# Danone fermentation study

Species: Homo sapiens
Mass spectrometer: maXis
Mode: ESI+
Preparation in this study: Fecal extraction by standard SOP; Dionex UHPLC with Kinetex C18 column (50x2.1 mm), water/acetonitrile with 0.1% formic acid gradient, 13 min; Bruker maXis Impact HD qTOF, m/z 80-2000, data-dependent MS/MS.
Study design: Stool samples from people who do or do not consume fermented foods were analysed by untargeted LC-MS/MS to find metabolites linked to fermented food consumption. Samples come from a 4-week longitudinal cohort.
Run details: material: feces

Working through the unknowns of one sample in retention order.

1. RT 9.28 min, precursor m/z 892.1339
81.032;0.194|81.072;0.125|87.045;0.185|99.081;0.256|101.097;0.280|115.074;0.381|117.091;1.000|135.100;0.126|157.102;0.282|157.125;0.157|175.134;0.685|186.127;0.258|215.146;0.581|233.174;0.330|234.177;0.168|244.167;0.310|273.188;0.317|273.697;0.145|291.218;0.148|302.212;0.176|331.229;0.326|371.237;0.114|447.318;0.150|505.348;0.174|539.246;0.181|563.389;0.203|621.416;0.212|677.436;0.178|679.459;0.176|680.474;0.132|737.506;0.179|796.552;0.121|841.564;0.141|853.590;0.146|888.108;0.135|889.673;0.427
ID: Low-mass fragments fit 157.102 C12H13+, 99.081 C6H11O+.

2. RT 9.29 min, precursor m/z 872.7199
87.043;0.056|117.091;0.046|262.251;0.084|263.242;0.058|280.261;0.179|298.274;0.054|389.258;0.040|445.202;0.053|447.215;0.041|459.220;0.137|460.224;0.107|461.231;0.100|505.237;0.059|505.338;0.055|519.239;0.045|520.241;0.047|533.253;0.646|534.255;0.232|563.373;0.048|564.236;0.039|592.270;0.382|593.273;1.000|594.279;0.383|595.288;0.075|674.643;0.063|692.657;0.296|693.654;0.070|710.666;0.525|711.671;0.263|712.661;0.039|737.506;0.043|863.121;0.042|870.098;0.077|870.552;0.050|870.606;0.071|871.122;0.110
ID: The ion is C50H98NO10+.

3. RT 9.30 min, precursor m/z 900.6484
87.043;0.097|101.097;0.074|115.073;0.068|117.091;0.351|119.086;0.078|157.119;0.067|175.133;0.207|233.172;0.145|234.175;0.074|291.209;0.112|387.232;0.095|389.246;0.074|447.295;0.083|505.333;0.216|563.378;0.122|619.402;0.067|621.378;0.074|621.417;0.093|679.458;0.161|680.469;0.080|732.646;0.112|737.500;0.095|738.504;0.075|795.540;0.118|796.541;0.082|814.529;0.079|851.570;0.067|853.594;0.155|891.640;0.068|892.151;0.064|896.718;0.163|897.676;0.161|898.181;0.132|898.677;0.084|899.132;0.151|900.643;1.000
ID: Low-mass fragments fit 119.086 C9H11+, 117.091 C6H13O2+.

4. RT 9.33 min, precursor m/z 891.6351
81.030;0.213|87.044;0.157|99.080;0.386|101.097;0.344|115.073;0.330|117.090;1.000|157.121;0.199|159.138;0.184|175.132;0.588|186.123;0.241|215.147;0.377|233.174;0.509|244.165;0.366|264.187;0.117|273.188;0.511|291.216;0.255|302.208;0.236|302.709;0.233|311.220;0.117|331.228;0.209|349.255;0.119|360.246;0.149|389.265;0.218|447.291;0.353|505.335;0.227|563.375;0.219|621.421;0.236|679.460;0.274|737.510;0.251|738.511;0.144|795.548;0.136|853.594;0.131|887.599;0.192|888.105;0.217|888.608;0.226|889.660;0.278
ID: Low-mass fragments fit 101.097 C6H13O+, 87.044 C4H7O2+.

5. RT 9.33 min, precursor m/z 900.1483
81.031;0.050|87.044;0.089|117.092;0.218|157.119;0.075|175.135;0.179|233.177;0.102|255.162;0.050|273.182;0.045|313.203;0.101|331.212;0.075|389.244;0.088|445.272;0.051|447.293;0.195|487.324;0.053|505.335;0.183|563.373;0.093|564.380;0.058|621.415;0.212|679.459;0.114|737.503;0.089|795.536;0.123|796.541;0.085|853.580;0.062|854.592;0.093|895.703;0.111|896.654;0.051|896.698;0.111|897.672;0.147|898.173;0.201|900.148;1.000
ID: Low-mass fragments fit 117.092 C6H13O2+, 87.044 C4H7O2+.

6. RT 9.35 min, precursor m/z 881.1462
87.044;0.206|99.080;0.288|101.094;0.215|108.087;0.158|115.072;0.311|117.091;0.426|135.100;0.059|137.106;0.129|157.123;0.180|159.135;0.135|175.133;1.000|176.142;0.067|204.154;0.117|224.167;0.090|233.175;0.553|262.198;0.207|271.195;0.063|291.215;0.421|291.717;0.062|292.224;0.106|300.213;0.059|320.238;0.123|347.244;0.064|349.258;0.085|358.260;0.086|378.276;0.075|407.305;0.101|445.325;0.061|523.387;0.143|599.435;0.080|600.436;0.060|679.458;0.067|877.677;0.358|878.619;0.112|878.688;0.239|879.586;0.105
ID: Low-mass fragments fit 157.123 C9H17O2+, 87.044 C4H7O2+.

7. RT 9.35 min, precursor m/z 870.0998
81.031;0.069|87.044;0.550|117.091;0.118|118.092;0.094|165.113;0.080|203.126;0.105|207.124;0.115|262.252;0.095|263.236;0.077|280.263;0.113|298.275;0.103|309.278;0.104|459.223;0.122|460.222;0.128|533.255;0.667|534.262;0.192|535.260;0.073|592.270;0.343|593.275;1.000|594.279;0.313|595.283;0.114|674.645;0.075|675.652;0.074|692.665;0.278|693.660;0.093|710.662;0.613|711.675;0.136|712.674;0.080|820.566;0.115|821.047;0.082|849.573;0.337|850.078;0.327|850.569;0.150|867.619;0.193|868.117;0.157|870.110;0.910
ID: Low-mass fragments fit 117.091 C6H13O2+, 87.044 C4H7O2+.

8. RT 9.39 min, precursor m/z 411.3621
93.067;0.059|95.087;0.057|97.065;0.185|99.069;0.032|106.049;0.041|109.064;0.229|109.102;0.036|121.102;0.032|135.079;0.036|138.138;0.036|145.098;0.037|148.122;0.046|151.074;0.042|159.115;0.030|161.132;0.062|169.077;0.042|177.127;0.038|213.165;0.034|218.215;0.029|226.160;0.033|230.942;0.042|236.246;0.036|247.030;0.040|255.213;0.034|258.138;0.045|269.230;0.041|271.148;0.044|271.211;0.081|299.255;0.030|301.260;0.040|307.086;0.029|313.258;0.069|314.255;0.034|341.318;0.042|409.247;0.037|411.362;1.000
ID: Best ion formula, uncertain: C29H47O+.

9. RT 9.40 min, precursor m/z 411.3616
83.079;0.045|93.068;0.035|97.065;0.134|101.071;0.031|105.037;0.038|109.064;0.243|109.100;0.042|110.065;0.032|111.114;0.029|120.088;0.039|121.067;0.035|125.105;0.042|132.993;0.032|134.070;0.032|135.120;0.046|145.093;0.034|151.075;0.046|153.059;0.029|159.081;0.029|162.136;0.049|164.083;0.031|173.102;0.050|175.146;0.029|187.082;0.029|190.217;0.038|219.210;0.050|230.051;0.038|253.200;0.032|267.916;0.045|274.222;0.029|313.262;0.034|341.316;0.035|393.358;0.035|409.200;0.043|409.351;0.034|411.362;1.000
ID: Best ion formula, uncertain: C29H47O+. This scan alone may not settle the call.

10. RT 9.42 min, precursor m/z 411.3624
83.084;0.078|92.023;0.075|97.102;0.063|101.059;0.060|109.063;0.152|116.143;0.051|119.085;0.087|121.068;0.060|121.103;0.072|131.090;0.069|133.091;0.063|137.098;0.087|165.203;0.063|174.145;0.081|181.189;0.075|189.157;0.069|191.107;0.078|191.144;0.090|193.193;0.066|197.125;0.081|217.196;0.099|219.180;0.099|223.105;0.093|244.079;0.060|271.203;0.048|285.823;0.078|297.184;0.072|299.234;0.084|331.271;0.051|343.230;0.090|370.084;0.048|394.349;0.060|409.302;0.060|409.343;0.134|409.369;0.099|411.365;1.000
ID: Best ion formula, uncertain: C29H47O+. This scan alone may not settle the call.

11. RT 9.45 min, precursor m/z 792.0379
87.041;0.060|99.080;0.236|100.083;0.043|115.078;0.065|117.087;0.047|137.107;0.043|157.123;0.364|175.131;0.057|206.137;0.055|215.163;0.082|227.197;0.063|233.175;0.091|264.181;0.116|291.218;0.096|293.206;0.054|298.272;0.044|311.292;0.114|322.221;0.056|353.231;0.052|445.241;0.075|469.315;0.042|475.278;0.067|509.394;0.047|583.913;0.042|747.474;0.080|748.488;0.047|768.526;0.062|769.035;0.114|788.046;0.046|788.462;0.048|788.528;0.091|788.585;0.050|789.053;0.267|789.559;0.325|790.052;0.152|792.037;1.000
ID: Low-mass fragments fit 157.123 C9H17O2+, 137.107 C8H13N2+.

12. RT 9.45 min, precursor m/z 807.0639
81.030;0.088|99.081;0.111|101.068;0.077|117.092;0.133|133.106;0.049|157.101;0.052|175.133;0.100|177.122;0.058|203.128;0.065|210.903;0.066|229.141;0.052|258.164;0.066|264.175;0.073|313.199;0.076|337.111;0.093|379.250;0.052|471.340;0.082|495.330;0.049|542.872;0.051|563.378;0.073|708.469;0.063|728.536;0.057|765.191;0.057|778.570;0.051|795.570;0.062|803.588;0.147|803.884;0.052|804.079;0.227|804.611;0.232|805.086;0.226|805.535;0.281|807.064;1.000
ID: Best ion formula, uncertain: C34H24NaO22+.

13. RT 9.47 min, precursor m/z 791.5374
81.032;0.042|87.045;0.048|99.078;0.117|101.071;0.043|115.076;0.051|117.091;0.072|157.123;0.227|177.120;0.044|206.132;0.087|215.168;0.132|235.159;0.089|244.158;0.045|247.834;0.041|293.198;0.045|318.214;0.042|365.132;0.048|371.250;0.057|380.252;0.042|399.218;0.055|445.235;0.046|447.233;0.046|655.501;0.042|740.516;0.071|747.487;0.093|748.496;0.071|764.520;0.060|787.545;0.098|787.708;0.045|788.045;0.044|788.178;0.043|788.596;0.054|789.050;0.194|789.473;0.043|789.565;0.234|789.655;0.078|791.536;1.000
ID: Low-mass fragments fit 157.123 C9H17O2+, 117.091 C6H13O2+, 115.076 C6H11O2+, 101.071 C4H9N2O+, 87.045 C4H7O2+.

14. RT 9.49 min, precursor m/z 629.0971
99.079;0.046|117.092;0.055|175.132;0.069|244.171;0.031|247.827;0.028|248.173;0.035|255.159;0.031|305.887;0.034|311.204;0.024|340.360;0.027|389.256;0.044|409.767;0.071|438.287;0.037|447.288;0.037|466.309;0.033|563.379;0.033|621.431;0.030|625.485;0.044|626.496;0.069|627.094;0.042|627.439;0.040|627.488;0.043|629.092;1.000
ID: Reads as inorganic or metal-containing ion. This scan alone may not settle the call. Confidence 0.53.

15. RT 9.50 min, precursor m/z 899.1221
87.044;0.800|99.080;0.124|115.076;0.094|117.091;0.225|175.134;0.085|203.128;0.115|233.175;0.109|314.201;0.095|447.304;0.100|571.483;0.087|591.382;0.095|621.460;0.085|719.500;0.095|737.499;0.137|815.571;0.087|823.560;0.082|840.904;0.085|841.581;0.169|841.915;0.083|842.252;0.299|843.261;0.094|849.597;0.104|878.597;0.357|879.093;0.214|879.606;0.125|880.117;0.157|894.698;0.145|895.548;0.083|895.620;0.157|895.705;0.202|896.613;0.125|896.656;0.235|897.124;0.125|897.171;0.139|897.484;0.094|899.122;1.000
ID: Low-mass fragments fit 117.091 C6H13O2+, 115.076 C6H11O2+, 87.044 C4H7O2+.

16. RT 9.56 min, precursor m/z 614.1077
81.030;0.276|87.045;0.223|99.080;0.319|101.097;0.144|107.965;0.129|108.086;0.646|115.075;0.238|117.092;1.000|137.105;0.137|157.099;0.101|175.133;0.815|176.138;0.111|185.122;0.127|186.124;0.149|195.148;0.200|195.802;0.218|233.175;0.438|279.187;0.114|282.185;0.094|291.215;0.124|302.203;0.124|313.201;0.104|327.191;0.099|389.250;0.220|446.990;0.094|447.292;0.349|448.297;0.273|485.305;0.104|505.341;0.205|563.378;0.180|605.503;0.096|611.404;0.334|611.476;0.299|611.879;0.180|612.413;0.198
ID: Low-mass fragments fit 117.092 C6H13O2+, 115.075 C6H11O2+, 99.080 C6H11O+, 87.045 C4H7O2+.
